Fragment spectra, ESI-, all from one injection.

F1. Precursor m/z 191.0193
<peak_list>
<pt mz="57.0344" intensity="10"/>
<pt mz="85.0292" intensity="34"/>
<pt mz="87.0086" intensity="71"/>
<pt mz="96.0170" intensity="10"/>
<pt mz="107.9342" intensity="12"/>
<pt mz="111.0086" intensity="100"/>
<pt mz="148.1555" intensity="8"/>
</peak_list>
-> [M-H]- of C6H8O7; probably Citric acid, O=C(O)CC(O)(CC(=O)O)C(=O)O or a near isomer. Likely class: Carboxylic acids and derivatives. (p = 0.78). RT 22.8 min. CE 77.
Structure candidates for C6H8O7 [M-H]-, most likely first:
Citric acid, O=C(O)CC(O)(CC(=O)O)C(=O)O 0.46
none of these 0.54
Annotated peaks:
111.0086 C5H3O3- loss of CH4O4
87.0086 C3H3O3-
85.0292 C4H5O2-
57.0344 C3H5O-

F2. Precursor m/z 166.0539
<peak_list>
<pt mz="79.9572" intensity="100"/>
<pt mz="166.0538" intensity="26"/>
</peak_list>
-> C5H12NO3S-; most likely C5H13NO3S as [M-H]-. No structure assigned. Likely class: Organic sulfonic acids and derivatives. (p = 0.83). RT 22.8 min. CE 77.

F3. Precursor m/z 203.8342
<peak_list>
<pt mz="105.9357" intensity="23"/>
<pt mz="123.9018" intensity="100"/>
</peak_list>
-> Likely inorganic or metal-containing ion. (p = 0.80). RT 22.8 min. CE 77.

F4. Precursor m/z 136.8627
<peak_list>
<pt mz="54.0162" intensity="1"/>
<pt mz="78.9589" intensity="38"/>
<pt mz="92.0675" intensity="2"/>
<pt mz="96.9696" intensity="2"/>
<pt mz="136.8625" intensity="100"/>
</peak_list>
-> Likely inorganic or metal-containing ion. (p = 0.80). RT 22.8 min. CE 77.

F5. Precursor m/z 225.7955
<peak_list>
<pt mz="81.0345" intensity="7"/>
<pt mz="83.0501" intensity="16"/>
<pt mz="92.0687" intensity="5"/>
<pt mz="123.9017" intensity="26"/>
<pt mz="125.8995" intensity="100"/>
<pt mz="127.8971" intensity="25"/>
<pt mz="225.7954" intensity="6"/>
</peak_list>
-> No confident formula. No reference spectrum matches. RT 22.9 min. CE 77.

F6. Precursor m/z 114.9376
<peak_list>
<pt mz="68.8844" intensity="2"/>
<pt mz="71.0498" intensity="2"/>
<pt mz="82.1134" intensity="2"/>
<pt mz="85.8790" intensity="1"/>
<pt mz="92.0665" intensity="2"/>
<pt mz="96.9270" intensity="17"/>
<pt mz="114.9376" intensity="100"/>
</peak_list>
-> Precursor loses H2O to 96.9270. No confident formula. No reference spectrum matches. The spectrum may be mixed. RT 22.9 min. CE 77.

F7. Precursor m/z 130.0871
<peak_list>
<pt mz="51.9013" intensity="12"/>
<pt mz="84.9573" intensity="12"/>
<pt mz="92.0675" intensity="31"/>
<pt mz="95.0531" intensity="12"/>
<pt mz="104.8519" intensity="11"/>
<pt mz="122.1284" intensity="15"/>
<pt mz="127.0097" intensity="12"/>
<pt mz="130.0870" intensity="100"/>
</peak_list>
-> Tentative composition C6H12NO2-. RT 23.0 min. CE 77.

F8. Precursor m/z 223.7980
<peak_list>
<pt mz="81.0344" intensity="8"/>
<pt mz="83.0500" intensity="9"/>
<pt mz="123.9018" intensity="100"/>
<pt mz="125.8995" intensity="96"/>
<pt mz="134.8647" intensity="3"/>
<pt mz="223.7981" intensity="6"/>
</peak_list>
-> No confident formula. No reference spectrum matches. RT 23.0 min. CE 77.

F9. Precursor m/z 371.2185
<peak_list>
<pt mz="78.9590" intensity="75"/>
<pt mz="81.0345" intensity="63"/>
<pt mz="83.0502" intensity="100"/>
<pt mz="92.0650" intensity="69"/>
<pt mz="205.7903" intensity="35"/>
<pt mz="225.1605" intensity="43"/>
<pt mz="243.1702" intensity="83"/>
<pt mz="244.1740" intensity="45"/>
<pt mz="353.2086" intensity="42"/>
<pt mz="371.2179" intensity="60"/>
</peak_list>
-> [M-H]- of C18H32N2O6; best candidate, uncertain: O=C(O)CCCCC(=O)NCCCCCCNC(=O)CCCCC(=O)O. RT 23.0 min. CE 77.

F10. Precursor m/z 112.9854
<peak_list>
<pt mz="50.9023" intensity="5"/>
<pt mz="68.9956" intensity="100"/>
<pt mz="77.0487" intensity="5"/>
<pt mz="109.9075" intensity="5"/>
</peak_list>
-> [M-H]- of C2HF3O2, probably Trifluoroacetic acid, O=C(O)C(F)(F)F. Likely class: Carboxylic acids and derivatives. (p = 0.73). RT 23.0 min. CE 77.
Structure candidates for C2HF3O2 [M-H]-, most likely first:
Trifluoroacetic acid, O=C(O)C(F)(F)F 0.73
none of these 0.27
Annotated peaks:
68.9956 CF3- loss of CO2

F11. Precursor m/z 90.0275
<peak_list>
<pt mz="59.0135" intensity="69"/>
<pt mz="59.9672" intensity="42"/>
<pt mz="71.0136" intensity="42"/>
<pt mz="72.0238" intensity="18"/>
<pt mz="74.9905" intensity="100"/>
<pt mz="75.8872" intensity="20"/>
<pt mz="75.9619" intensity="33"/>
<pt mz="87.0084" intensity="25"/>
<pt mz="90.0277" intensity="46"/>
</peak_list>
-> No confident formula. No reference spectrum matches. RT 23.0 min. CE 77.

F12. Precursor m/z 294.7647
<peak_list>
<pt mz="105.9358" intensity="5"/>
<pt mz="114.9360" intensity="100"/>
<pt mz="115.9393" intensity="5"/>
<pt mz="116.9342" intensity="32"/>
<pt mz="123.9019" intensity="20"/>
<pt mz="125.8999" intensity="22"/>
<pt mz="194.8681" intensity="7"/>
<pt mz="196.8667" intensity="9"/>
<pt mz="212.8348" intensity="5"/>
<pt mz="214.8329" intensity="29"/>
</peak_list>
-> Likely inorganic or metal-containing ion. (p = 0.80). RT 23.1 min. CE 77.

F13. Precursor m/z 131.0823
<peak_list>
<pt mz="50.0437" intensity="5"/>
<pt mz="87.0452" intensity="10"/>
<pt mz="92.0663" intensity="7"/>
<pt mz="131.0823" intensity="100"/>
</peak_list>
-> C5H11N2O2-; most likely C5H12N2O2 as [M-H]-. No structure assigned. RT 23.1 min. CE 77.

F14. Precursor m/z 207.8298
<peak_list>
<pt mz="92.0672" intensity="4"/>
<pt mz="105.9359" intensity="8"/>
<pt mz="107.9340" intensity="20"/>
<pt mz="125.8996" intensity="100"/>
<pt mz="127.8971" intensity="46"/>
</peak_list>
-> Likely inorganic or metal-containing ion. (p = 0.80). RT 23.1 min. CE 77.

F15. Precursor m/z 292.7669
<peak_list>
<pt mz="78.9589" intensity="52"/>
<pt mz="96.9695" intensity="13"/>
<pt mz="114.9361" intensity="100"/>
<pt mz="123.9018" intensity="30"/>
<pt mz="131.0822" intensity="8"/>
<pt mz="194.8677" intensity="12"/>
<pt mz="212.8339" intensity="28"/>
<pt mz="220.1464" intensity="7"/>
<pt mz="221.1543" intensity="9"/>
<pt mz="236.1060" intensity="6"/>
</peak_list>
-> Likely inorganic or metal-containing ion. (p = 0.80). RT 23.1 min. CE 77.

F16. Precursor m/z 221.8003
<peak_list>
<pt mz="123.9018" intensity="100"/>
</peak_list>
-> Likely inorganic or metal-containing ion. (p = 0.80). RT 23.2 min. CE 77.

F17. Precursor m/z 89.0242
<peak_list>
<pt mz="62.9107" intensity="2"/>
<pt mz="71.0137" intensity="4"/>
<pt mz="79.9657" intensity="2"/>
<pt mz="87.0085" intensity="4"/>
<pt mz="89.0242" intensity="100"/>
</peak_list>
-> C3H5O3-; most likely C3H6O3 as [M-H]-. No structure assigned. RT 23.3 min. CE 77.

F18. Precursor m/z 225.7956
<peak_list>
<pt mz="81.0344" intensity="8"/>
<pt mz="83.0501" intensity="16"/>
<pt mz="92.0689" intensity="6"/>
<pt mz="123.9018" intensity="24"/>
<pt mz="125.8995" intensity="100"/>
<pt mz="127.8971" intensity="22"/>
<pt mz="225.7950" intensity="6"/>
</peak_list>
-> No confident formula. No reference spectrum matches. RT 23.3 min. CE 77.

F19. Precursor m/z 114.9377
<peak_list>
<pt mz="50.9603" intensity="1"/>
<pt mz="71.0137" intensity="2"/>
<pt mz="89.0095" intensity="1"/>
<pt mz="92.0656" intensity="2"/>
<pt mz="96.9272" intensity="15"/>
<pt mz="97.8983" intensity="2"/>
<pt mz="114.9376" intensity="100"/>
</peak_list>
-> Precursor loses H2O to 96.9272. No confident formula. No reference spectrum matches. The spectrum may be mixed. RT 23.3 min. CE 77.

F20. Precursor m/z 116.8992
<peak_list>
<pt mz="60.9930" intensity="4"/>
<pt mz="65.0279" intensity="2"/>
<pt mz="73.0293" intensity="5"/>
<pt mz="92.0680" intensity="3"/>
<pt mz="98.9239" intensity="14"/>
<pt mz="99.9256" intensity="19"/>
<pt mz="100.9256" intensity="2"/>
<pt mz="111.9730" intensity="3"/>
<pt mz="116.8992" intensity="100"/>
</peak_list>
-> Likely inorganic or metal-containing ion. (p = 0.80). RT 23.3 min. CE 77.

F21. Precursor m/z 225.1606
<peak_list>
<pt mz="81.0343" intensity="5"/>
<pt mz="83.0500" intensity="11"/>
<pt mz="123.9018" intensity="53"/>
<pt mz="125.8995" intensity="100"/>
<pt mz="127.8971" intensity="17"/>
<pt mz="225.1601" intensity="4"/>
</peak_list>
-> No confident formula. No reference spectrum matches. The spectrum may be mixed. RT 23.3 min. CE 77.

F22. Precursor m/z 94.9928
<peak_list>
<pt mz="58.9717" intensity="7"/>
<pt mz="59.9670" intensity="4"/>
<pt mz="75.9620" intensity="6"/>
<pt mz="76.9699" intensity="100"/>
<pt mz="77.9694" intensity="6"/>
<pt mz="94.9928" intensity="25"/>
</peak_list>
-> Likely inorganic or metal-containing ion. (p = 0.80) The spectrum may be mixed. RT 23.4 min. CE 77.

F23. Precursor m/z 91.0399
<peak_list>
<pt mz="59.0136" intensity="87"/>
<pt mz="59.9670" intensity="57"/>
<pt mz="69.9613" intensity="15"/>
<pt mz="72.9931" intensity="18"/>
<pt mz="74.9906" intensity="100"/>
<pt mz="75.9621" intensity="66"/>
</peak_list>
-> Tentative composition C3H7O3-. The spectrum may be mixed. RT 23.4 min. CE 77.

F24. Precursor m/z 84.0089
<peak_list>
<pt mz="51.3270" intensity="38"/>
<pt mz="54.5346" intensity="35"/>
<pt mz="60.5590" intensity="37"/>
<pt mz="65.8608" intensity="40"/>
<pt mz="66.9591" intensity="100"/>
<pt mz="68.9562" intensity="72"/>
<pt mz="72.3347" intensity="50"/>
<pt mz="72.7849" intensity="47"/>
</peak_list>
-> Tentative composition C3H2NO2-. RT 23.4 min. CE 77.

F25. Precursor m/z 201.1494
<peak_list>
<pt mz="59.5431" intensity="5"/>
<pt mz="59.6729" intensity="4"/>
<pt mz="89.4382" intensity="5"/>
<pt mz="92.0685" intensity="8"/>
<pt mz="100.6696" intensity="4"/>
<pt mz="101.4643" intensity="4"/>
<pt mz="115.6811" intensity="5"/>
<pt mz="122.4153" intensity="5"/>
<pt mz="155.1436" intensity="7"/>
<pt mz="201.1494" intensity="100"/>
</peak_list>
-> Ion formula C11H21O3-; adduct and structure open. A better scan would help confirm this. RT 23.4 min. CE 77.

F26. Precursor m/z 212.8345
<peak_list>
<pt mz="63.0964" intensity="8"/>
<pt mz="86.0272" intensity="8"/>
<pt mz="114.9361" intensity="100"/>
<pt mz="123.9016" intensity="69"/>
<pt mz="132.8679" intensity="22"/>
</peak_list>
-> Likely inorganic or metal-containing ion. (p = 0.80). RT 23.4 min. CE 77.

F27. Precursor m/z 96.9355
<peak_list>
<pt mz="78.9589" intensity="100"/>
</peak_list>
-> Likely inorganic or metal-containing ion. (p = 0.80) The spectrum may be mixed. RT 23.4 min. CE 77.

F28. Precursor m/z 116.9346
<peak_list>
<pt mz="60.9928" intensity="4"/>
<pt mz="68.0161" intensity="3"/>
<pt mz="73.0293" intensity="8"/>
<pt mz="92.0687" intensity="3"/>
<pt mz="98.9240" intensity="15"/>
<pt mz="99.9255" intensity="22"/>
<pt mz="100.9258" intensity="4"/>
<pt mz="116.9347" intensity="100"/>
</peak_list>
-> Likely inorganic or metal-containing ion. (p = 0.80) The spectrum may be mixed. RT 23.5 min. CE 77.

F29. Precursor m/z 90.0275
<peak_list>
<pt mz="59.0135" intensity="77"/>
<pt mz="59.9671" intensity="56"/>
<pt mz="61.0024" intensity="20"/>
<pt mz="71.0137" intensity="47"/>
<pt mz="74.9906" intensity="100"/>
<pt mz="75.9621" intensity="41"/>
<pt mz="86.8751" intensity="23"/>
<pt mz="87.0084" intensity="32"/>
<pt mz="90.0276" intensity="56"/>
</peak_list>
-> No confident formula. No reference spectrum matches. RT 23.5 min. CE 77.

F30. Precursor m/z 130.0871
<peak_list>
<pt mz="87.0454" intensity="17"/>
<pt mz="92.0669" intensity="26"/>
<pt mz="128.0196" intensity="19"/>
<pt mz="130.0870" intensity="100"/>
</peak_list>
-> C6H12NO2-; most likely C6H13NO2 as [M-H]-. No structure assigned. RT 23.5 min. CE 77.

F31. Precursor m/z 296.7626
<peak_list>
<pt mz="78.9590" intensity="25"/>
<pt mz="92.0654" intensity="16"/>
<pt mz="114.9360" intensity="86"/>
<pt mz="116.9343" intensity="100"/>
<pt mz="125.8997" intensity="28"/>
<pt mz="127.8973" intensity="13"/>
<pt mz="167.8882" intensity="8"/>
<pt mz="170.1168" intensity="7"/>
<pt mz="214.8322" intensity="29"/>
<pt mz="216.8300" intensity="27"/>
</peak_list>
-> Likely inorganic or metal-containing ion. (p = 0.80). RT 23.5 min. CE 77.

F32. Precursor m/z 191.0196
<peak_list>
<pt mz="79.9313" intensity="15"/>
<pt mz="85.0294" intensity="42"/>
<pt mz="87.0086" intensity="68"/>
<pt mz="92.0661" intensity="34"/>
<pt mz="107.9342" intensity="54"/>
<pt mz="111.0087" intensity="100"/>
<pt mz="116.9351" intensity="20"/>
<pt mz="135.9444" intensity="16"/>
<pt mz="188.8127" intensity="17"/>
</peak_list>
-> No confident formula. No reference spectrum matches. RT 23.6 min. CE 77.

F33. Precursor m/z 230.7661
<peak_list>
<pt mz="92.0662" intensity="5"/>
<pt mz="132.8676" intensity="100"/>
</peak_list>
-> Likely inorganic or metal-containing ion. (p = 0.65). RT 23.6 min. CE 77.

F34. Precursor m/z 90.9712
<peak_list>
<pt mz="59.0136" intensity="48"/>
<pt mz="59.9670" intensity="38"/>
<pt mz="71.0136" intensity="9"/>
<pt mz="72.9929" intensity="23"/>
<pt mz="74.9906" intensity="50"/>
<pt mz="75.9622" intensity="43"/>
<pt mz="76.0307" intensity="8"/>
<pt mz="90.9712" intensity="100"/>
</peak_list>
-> No confident formula. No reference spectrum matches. RT 23.7 min. CE 77.

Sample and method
Acquired on: Thermo Q Exactive Orbitrap
Run details: run type: pooled QC; method: MS/MS negative mode; chromatography: HILIC; SeQuant ZIC-pHILIC (150 x 4.2 mm, 5 um); material: Cultured cells
Title: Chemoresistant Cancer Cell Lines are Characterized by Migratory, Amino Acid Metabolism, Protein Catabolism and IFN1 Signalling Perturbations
